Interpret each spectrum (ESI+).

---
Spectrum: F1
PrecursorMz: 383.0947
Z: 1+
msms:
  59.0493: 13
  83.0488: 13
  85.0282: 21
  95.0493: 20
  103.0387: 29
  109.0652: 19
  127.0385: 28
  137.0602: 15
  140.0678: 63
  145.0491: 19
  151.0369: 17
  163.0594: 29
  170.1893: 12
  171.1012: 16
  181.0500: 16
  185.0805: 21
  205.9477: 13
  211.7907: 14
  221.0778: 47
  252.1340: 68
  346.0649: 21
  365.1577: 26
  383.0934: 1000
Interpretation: Tentative composition C15H20NaO10+. This scan alone may not settle the call. Estimated probability 0.73. Elutes at 1.4 min.

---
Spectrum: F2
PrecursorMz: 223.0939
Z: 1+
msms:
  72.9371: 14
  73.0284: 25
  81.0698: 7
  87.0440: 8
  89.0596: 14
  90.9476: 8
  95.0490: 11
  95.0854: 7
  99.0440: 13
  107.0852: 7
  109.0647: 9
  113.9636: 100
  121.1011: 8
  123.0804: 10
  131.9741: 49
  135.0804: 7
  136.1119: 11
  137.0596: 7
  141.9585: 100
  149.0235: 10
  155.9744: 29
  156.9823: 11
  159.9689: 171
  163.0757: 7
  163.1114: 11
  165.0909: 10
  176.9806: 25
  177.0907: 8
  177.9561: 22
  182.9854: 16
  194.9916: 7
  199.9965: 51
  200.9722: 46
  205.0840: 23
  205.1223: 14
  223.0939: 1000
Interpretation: Tentative composition C10H16NaO4+. Another ion of the same compound would help confirm this. Elutes at 1.5 min.

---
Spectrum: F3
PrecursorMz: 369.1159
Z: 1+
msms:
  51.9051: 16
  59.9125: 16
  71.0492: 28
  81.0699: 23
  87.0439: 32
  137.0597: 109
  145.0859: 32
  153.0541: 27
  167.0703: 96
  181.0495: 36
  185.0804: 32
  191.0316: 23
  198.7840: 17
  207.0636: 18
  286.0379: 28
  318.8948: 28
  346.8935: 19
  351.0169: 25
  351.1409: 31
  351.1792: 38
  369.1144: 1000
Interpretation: Tentative composition C15H22NaO9+. This scan alone may not settle the call. Estimated probability 0.77. Elutes at 1.5 min.
Ranked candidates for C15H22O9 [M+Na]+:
aucubin, OCC1=CC(O)C2C=COC(OC3OC(CO)C(O)C(O)C3O)C12 0.13
none of these 0.87

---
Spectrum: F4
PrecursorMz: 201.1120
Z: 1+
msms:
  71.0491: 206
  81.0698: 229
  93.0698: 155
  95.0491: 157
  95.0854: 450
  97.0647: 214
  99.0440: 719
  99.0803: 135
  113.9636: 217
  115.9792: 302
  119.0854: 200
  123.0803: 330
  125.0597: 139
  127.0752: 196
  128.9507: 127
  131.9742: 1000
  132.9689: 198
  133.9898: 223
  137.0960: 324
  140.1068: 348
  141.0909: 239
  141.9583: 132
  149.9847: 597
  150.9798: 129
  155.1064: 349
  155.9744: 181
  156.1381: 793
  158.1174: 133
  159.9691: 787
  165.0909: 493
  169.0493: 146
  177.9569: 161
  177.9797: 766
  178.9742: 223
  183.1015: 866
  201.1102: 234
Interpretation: Fragments: 183.1015 C10H15O3+, 165.0909 C10H13O2+, 155.1064 C9H15O2+, 123.0803 C8H11O+, 99.0440 C5H7O2+, 95.0854 C7H11+. Tentative composition C10H17O4+. Much of the strong signal is not assigned to this ion. Elutes at 1.5 min.

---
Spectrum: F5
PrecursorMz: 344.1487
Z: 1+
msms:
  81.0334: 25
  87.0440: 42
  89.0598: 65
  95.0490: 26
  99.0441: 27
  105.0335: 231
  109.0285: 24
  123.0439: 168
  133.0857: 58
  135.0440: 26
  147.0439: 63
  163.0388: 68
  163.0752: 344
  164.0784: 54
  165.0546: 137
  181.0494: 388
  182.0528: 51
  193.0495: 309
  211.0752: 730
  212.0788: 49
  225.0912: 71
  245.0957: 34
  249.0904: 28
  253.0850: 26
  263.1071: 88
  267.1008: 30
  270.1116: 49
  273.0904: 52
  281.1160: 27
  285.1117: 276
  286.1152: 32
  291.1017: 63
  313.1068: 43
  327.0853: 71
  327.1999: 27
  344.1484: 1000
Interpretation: Peaks explained: 211.0752 C14H11O2+, 181.0494 C9H9O4+, 163.0752 C10H11O2+. Ion C19H22NO5+, likely [M+NH4]+ of C19H18O5; structure open. Estimated probability 0.81. Elutes at 1.6 min.

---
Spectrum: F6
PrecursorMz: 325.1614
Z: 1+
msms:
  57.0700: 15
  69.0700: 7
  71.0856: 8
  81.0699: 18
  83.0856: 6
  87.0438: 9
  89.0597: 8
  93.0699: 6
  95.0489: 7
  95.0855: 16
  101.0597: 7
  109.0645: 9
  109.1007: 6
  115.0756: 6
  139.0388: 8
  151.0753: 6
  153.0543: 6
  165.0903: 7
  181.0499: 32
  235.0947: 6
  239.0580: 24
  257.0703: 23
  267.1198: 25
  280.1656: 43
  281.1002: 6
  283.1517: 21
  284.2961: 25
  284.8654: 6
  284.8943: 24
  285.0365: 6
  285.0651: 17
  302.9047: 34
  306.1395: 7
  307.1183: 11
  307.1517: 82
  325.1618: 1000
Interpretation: The ion is C15H26NaO6+. This scan alone may not settle the call. Elutes at 1.5 min.

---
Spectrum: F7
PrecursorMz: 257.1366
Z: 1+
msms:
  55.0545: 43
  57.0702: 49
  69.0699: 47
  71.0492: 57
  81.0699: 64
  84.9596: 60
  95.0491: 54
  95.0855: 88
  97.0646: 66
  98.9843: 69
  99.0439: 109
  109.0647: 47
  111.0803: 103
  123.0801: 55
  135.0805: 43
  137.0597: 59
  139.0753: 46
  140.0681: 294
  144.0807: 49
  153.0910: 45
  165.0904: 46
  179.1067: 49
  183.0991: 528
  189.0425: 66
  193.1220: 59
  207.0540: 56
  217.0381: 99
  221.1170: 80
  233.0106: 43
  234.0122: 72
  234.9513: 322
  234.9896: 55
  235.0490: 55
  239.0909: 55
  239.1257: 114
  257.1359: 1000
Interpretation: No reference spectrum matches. Formula: undetermined. Neutral losses: H2O to 239.1257. Fragments with one fitting formula: 137.0597 C8H9O2+, 123.0801 C8H11O+, 111.0803 C7H11O+, 99.0439 C5H7O2+, 97.0646 C6H9O+, 95.0855 C7H11+, 81.0699 C6H9+, 71.0492 C4H7O+. Elutes at 1.4 min.

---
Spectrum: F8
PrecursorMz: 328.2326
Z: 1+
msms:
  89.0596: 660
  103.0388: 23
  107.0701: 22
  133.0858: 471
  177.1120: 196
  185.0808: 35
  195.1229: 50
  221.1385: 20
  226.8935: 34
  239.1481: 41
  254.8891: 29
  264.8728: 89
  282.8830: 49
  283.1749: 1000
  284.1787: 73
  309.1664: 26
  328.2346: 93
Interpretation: Assigned ions: 283.1749 C12H27O7+, 89.0596 C4H9O2+. Tentatively CCOCCOCCOCCOCCOCCOCCO (C14H30O7, [M+NH4]+). Class: Organooxygen compounds. Estimated probability 0.62. Elutes at 1.5 min.
Ranked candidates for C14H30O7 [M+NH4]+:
CCOCCOCCOCCOCCOCCOCCO 0.62
none of these 0.38

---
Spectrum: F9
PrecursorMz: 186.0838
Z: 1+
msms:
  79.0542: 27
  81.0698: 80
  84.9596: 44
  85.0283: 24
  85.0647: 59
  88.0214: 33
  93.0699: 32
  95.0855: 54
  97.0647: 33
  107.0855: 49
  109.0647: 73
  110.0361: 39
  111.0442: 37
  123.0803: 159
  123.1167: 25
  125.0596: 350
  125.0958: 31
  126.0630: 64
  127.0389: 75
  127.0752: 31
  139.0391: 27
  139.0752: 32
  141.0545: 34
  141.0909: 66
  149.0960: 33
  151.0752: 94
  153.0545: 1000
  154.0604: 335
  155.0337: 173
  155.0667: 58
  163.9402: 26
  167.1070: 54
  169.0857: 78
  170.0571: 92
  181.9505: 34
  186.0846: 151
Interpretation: Tentatively 3,4,5-Trimethoxyphenol, COc1cc(O)cc(OC)c1OC or a related isomer (C9H12O4, [M+H]+). The selected precursor is its M+1 isotope peak. Estimated probability 0.69. Elutes at 1.4 min.

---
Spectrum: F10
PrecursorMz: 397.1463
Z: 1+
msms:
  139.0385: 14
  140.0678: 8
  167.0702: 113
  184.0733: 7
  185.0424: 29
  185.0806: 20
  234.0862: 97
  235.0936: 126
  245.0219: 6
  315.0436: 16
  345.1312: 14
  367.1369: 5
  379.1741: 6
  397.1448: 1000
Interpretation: Tentatively Dihydrosyringin, COc1cc(CCCO)cc(OC)c1OC1OC(CO)C(O)C(O)C1O or a related isomer (C17H26O9, [M+Na]+). Estimated probability 0.51. Elutes at 1.5 min.
Ranked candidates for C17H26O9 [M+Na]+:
Dihydrosyringin, COc1cc(CCCO)cc(OC)c1OC1OC(CO)C(O)C(O)C1O 0.41
none of these 0.59

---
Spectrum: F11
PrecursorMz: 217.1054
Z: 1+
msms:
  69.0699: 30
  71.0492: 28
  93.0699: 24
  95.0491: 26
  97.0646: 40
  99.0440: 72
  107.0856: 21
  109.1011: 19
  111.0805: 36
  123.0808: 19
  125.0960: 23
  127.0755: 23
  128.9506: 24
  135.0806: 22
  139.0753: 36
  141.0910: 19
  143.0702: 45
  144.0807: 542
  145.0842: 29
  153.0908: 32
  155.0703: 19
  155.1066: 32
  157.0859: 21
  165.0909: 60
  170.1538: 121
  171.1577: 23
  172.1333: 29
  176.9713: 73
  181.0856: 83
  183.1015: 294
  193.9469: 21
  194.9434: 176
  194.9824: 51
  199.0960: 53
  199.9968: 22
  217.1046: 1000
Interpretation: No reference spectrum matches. Formula: undetermined. Fragments with one fitting formula: 165.0909 C10H13O2+, 155.1066 C9H15O2+, 143.0702 C7H11O3+, 139.0753 C8H11O2+, 111.0805 C7H11O+, 99.0440 C5H7O2+, 97.0646 C6H9O+, 69.0699 C5H9+. Elutes at 1.5 min.

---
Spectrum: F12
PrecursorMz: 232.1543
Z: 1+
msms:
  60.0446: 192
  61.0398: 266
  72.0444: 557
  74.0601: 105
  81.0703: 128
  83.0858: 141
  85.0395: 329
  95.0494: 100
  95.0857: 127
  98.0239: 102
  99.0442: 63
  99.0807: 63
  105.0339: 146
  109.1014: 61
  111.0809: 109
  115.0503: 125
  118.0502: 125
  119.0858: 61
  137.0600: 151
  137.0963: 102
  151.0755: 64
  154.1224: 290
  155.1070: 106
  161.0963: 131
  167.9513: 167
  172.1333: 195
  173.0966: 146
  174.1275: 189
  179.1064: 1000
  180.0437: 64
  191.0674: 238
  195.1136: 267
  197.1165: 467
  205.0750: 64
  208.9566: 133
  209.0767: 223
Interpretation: Tentative composition C11H22NO4+. Estimated probability 0.81. Elutes at 1.6 min.

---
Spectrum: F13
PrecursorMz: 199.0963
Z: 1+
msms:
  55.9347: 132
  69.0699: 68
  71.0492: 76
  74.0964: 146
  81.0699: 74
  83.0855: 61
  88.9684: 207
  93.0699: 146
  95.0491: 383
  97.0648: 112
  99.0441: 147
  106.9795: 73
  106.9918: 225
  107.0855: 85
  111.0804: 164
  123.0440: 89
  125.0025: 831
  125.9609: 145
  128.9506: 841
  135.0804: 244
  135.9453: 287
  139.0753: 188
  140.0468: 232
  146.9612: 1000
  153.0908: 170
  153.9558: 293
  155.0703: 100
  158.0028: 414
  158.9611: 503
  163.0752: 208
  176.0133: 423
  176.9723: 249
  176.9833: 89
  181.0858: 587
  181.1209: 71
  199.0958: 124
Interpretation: Ion C10H15O4+, likely [M+H]+ of C10H14O4; structure open. Much of the strong signal is not assigned to this ion. Elutes at 1.6 min.

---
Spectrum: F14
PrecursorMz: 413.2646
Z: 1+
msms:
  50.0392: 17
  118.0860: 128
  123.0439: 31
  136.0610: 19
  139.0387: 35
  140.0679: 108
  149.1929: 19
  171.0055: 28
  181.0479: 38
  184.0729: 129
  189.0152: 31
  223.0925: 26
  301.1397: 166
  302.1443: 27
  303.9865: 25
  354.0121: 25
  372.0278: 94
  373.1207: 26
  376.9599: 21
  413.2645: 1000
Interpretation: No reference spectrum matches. Formula: undetermined. Fragments with one fitting formula: 139.0387 C7H7O3+, 123.0439 C7H7O2+, 118.0860 C5H12NO2+. Elutes at 1.5 min.

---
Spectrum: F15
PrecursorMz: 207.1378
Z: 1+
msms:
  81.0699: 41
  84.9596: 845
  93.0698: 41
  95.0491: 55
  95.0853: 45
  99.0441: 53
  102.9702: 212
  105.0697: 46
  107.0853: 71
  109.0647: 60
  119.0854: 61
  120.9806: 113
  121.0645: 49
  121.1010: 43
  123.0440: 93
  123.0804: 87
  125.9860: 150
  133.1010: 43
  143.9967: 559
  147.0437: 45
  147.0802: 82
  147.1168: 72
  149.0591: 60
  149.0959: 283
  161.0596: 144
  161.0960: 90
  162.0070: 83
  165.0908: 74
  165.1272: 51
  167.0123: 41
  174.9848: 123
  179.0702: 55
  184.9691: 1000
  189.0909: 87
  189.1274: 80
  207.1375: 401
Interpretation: The ion is C13H19O2+. This scan alone may not settle the call. Much of the strong signal is not assigned to this ion. Elutes at 1.5 min.

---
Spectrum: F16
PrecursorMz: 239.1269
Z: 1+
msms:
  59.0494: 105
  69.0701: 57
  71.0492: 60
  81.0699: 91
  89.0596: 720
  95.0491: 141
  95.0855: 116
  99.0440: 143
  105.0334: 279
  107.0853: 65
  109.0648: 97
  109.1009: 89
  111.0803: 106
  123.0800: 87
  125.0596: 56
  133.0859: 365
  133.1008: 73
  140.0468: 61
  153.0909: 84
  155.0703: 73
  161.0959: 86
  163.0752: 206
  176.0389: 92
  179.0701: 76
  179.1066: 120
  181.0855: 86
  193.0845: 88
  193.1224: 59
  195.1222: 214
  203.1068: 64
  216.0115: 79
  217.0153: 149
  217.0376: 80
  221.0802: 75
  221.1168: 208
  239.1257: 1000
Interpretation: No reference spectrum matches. Ranked ion formulas (unconfirmed): C13H19O4+ (score 0.84, explains 82%). If right, neutral C13H18O4, [M+H]+. Neutral losses: H2O to 221.1168, C2H6O to 193.0845, C2H4O2 to 179.1066. Fragments with one fitting formula: 133.0859 C6H13O3+, 111.0803 C7H11O+, 109.0648 C7H9O+, 99.0440 C5H7O2+, 95.0855 C7H11+, 95.0491 C6H7O+, 89.0596 C4H9O2+, 59.0494 C3H7O+. Often a marker: 133.0859 (polyethylene glycol unit), 89.0596 (polyethylene glycol unit); isomers are possible. Elutes at 1.5 min.

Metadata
Source given for the study: built environment
MS platform: Q Exactive
Preparation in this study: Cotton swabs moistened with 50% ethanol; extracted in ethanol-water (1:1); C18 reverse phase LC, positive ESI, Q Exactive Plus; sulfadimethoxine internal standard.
Extract: 50% ethanol
Method: C18 positive ESI Q Exactive Plus
Setting: teaching building
Surface location: couch_Rarmrest
Material: wood surface swab
Dataset: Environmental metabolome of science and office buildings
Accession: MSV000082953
